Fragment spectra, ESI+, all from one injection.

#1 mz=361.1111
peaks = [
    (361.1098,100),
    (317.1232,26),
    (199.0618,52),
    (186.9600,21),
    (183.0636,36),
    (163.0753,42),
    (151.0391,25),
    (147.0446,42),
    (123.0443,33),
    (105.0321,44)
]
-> Fragments with one fitting formula: 123.0443 C7H7O2+. Eluted at 1.4 min.

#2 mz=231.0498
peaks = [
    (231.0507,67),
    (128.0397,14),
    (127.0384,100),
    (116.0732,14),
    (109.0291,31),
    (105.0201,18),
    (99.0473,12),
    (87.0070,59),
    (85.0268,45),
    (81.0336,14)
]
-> The ion is C9H11O7+. A better scan would help confirm this. Estimated probability 0.92. Eluted at 1.4 min.
Peaks: 231.0507 C9H11O7+ (precursor) | 127.0384 C6H7O3+ | 109.0291 C6H5O2+ | 87.0070 C3H3O3+ | 81.0336 C5H5O+
Possible structures for C9H10O7 [M+H]+ (probability): C=C(CC(=O)OC)C(=O)OC1COC(=O)O1 (13%) | C=C(CC(=O)OC1COC(=O)O1)C(=O)OC (4%) | none of these (83%)

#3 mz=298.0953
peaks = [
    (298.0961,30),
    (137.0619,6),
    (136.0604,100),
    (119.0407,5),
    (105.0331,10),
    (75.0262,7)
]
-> [M+H]+ of C11H15N5O3S; a weak lead is 5'-methylthioadenosine, CSCC1OC(n2cnc3c(N)ncnc32)C(O)C1O or something close to it. A better scan would help confirm this. Estimated probability 0.50. Eluted at 1.4 min.
Peaks: 298.0961 C11H16N5O3S+ (precursor) | 136.0604 C5H6N5+ | 105.0331 C7H5O+ | 75.0262 C3H7S+
Possible structures for C11H15N5O3S [M+H]+ (probability): 5'-methylthioadenosine, CSCC1OC(n2cnc3c(N)ncnc32)C(O)C1O (31%) | CSC1C(O)C(CO)OC1n1cnc2c(N)ncnc21 (7%) | none of these (62%)

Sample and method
Sample origin: Citrus sinensis
MS platform: maXis 4G
Preparation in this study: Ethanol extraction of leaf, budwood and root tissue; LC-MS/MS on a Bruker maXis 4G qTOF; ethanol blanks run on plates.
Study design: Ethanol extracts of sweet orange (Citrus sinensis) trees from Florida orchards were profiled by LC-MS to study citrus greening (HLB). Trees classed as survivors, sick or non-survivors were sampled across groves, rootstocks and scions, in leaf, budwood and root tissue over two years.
Sample metadata: strain: Ruby Red scion; material: Budwood; extract: ethanol; genotype: rootstock 897 (Cleo x Flying Dragon Trifoliate); disease rating: 1; setting: orchard grove
Study: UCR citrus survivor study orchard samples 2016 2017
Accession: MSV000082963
